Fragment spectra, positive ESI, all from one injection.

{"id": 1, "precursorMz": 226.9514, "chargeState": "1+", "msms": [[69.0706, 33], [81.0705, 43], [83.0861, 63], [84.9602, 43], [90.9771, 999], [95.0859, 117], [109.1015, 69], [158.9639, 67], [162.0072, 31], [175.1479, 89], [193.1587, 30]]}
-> Reads as salt cluster ion (C3HO4F3Na3+). Confidence 0.95. Elutes at 4.3 min.

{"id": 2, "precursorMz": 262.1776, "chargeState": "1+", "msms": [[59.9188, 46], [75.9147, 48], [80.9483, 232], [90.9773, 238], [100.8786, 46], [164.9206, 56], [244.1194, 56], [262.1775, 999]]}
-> Likely inorganic or metal-containing ion. This scan alone may not settle the call. Confidence 0.78. Elutes at 4.2 min.

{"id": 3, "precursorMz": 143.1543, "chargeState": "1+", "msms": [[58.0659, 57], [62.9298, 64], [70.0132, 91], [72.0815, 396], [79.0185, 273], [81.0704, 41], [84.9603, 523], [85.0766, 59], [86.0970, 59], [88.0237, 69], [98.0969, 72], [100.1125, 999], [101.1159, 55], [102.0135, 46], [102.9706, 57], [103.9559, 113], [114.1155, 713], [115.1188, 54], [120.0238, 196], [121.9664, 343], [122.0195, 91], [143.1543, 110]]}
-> Ion C8H19N2+, likely [M+H]+ of C8H18N2; structure open. Confidence 0.73. Elutes at 4.1 min.
Peak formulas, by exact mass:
58.0659 = C3H8N+ (C5H11N lost)
72.0815 = C4H10N+ (C4H9N lost)
85.0766 = C4H9N2+ (C4H10 lost)
86.0970 = C5H12N+ (C3H7N lost)
98.0969 = C6H12N+ (C2H7N lost)
100.1125 = C6H14N+ (C2H5N lost)
143.1543 = C8H19N2+ (precursor)

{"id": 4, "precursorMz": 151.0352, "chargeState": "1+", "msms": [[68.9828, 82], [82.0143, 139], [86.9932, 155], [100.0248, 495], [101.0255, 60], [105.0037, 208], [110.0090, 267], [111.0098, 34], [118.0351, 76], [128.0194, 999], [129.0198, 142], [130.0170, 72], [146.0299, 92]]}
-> Reads as magnesium adduct ion (MgC5H7N2O2+). Confidence 0.79. Elutes at 4.2 min.

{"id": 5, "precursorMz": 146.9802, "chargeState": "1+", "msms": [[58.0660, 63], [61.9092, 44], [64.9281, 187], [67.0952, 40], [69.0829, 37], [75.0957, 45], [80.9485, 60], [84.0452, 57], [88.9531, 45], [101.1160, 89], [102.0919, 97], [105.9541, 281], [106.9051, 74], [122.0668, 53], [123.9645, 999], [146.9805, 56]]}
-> Likely inorganic or metal-containing ion. Confidence 0.80. Elutes at 4.3 min.

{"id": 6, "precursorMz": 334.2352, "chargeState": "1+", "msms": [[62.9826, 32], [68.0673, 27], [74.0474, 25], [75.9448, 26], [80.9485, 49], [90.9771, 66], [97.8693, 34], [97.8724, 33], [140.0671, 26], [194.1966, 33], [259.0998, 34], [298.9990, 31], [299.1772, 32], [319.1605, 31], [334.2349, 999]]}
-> Ion formula probably C18H33NNaO3+. This scan alone may not settle the call. Elutes at 4.2 min.

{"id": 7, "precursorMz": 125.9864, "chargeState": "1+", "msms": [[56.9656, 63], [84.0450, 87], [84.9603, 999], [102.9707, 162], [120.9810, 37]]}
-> Reads as calcium adduct ion (CaC3H4NO2+). Confidence 0.65. Elutes at 4.1 min.

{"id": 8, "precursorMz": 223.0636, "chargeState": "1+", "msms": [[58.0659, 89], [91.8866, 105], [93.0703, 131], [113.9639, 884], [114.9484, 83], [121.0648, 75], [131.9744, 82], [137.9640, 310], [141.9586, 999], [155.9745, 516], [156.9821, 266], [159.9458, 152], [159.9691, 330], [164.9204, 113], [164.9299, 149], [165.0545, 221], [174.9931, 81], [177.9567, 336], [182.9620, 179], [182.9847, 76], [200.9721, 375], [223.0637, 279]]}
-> Likely inorganic or metal-containing ion. Confidence 0.80. Elutes at 4.2 min.

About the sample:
MS platform: Q Exactive
Study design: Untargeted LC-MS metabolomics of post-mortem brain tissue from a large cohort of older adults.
This injection: run type: blank
Title: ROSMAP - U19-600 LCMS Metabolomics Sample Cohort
